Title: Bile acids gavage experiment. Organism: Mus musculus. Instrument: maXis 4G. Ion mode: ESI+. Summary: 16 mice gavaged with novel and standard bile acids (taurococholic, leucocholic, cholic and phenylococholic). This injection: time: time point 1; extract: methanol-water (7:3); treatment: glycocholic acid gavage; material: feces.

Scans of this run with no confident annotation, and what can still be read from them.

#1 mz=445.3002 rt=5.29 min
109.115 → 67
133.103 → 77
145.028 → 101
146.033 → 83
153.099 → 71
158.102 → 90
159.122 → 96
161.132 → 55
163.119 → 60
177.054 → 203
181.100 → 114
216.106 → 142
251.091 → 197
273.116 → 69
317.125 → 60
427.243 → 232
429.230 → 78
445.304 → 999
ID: No annotation.

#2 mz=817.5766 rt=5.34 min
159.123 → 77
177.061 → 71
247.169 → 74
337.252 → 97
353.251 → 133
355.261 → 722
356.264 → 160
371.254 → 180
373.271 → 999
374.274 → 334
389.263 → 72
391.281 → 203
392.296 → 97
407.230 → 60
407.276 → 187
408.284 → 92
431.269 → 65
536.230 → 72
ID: The ion is C48H81O10+. A better scan would help confirm this.

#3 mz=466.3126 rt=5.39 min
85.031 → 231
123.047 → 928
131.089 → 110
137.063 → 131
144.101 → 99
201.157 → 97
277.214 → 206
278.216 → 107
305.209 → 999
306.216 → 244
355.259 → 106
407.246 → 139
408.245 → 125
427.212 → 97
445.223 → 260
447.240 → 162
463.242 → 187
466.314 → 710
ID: Tentative composition C26H44NO6+. A better scan would help confirm this.

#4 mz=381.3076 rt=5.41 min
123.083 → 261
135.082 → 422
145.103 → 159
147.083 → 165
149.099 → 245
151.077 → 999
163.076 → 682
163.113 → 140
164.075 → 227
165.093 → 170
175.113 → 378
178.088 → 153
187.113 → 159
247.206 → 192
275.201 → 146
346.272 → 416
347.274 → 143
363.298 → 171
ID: Tentative composition C22H41N2O3+. The call may need more than this one scan. Much of the strong signal is not assigned to this ion.

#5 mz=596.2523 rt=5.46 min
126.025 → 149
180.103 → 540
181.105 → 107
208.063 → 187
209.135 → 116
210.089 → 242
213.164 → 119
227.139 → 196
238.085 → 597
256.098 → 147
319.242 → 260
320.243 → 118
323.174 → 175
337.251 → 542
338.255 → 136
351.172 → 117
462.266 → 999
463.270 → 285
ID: [M+H]+ of C26H45NO10S2; a weak lead is 3-Sulfocholyltaurine, CC(CCC(=O)NCCS(=O)(=O)O)C1CCC2C3C(O)CC4CC(OS(=O)(=O)O)CCC4(C)C3CC(O)C12C or something close to it. Class: Steroids and steroid derivatives.
Chance of each structure for C26H45NO10S2 [M+H]+: 3-Sulfocholyltaurine, CC(CCC(=O)NCCS(=O)(=O)O)C1CCC2C3C(O)CC4CC(OS(=O)(=O)O)CCC4(C)C3CC(O)C12C 35%; CC(CCC(=O)NCCS(=O)(=O)O)C1CCC2C3C(OS(=O)(=O)O)CC4CC(O)CCC4(C)C3CC(O)C12C 5%; CC(CCC(=O)NCCS(=O)(=O)O)C1CCC2C3C(O)CC4CC(O)CCC4(C)C3CC(OS(=O)(=O)O)C12C (in silico) 3%; something else 57%
Peak assignments: 337.251 = C24H33O+; 319.242 = C24H31+; 256.098 = C15H14NO3+; 238.085 = C15H12NO2+; 213.164 = C16H21+; 210.089 = C11H14O4+•; 209.135 = C13H21S+; 208.063 = C7H14NO4S+; 180.103 = C10H14NO2+

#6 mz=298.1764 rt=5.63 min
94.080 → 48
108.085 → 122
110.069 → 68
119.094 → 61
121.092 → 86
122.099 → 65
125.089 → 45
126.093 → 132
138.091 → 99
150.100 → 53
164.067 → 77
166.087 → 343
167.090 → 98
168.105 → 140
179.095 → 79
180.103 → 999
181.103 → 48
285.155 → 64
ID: Formula candidates: C19H24NO2+ 0.33. Fragments with one fitting formula: 126.093 C7H12NO+.

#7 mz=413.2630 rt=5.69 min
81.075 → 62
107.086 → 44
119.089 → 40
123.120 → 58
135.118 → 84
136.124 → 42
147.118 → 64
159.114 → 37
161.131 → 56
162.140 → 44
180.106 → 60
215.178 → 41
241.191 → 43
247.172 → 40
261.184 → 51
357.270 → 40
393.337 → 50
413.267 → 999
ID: Tentative composition C24H38NaO4+.

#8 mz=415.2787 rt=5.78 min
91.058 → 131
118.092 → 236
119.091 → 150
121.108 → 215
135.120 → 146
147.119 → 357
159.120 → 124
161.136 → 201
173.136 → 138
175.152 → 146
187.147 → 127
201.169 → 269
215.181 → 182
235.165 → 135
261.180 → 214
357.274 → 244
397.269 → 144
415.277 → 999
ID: Precursor loses H2O to 397.269.

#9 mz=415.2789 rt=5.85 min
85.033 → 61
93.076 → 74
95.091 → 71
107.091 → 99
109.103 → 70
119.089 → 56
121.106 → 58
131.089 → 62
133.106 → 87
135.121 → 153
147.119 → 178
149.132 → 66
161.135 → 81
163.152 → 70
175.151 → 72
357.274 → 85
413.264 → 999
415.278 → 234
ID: The ion is C24H40NaO4+. A better scan would help confirm this.

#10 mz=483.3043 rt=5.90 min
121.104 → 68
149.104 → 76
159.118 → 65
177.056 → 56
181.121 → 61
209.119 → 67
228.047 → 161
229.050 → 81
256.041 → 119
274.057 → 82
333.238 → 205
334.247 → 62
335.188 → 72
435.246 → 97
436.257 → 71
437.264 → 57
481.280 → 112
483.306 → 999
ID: Precursor loses C2H6O to 437.264. Fragments with one fitting formula: 159.118 C12H15+.

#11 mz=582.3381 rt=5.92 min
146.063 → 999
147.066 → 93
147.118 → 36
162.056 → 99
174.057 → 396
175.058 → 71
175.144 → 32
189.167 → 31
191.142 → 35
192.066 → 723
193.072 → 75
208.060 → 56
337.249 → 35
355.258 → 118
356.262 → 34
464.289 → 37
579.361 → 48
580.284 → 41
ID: The ion is C34H48NO7+. A better scan would help confirm this. Much of the strong signal is not assigned to this ion.

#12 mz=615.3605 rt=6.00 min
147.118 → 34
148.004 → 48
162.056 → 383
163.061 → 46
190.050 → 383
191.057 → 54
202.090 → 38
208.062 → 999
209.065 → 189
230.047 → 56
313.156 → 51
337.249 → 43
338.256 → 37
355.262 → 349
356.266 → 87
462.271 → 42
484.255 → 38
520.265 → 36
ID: Tentative composition C34H51N2O8+. Class: Steroids and steroid derivatives.
Peak assignments: 337.249 = C19H33N2O3+; 313.156 = C18H21N2O3+; 208.062 = C10H10NO4+; 190.050 = C10H8NO3+; 162.056 = C9H8NO2+

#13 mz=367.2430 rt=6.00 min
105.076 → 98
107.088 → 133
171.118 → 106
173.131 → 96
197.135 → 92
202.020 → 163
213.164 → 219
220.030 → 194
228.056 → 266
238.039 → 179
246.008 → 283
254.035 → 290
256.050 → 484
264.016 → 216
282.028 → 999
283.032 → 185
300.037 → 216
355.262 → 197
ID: Fragments with one fitting formula: 171.118 C13H15+.

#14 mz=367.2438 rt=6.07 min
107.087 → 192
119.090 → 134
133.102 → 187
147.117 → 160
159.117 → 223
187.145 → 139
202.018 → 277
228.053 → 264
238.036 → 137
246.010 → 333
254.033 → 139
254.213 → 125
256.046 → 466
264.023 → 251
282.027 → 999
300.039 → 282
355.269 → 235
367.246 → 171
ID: Fragments with one fitting formula: 159.117 C12H15+, 147.117 C11H15+, 133.102 C10H13+.

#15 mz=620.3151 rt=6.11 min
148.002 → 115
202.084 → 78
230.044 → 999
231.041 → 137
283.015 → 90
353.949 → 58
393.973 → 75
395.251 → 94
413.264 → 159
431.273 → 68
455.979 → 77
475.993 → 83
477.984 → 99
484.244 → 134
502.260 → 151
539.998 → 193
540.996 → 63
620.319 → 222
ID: Formula candidates: C29H51NO11P+ 0.15.

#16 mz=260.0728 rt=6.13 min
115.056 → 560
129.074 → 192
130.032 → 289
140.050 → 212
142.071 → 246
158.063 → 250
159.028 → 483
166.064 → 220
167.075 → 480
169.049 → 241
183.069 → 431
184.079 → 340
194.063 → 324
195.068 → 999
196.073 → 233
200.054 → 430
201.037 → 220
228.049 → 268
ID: Tentative composition C14H14NO2S+. A better scan would help confirm this.

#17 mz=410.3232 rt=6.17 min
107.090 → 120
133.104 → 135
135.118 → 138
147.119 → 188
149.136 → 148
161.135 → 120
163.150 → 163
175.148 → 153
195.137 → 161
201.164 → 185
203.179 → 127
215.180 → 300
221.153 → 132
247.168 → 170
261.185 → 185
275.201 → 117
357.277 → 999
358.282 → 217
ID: The ion is C24H44NO4+.
Chance of each structure for C24H40O4 [M+NH4]+: Deoxycholic acid, CC(CCC(=O)O)C1CCC2C3CCC4CC(O)CCC4(C)C3CC(O)C12C 7%; Hyodeoxycholic acid, CC(CCC(=O)O)C1CCC2C3CC(O)C4CC(O)CCC4(C)C3CCC12C 4%; something else 89%
Peak assignments: 357.277 = C24H37O2+; 221.153 = C14H21O2+; 215.180 = C16H23+; 203.179 = C15H23+; 201.164 = C15H21+; 195.137 = C12H19O2+; 175.148 = C13H19+

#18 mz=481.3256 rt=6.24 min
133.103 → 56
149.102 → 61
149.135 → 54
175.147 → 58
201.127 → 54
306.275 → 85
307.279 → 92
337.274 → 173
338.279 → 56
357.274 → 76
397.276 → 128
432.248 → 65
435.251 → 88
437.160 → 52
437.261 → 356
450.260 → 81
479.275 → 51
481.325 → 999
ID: Fragments with one fitting formula: 133.103 C10H13+.

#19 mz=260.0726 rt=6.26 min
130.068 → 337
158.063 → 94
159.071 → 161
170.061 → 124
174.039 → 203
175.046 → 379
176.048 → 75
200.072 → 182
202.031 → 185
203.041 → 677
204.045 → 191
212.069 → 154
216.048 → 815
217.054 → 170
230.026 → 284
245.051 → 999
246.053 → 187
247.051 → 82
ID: C14H14NO2S+; most likely C14H13NO2S as [M+H]+. No structure assigned.
Peak assignments: 245.051 = C13H11NO2S+•; 230.026 = C12H8NO2S+; 216.048 = C12H10NOS+; 203.041 = C11H9NOS+•; 200.072 = C12H10NO2+; 175.046 = C10H9NS+•; 170.061 = C11H8NO+

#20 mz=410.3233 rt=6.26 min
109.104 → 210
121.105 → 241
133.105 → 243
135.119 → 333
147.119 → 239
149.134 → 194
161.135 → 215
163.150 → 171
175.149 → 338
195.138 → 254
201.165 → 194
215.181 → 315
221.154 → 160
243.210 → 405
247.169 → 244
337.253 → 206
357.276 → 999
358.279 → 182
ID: The ion is C24H44NO4+. A better scan would help confirm this. Much of the strong signal is not assigned to this ion.

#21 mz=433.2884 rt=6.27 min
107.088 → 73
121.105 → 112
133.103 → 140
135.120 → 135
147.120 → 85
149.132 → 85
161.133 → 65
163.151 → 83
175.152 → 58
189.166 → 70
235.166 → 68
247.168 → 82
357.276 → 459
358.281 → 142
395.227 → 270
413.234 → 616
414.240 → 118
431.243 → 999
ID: Tentative composition C24H42NaO5+. Another ion of the same compound would help confirm this. Much of the strong signal is not assigned to this ion.

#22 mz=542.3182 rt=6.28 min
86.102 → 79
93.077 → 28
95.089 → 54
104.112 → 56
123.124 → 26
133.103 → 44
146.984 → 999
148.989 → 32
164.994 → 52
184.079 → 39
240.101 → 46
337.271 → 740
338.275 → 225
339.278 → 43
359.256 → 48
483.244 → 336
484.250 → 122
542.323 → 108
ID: C26H50NNaO7P+; most likely C26H50NO7P as [M+Na]+. No structure assigned. Class: Glycerophospholipids.
Peak assignments: 542.323 = C26H50NNaO7P+ precursor; 337.271 = C19H38NaO3+; 164.994 = C2H7NaO5P+; 146.984 = C4H4O4P+

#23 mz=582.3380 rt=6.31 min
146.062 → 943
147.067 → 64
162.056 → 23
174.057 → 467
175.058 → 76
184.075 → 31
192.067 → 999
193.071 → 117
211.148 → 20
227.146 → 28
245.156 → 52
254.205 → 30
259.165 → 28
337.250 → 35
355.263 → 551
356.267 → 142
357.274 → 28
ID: Tentative composition C34H48NO7+. A better scan would help confirm this.

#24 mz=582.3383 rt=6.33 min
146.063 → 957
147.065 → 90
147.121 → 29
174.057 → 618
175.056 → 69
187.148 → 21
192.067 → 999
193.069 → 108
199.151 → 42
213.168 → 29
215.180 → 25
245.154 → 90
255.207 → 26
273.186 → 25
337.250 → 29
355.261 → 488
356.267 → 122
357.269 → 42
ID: Tentative composition C34H48NO7+. A better scan would help confirm this.

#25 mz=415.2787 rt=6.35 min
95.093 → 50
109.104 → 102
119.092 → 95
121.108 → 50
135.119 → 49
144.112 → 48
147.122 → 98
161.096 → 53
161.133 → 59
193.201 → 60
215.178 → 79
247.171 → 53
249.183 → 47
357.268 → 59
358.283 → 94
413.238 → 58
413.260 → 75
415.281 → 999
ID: Tentative composition C24H40NaO4+.
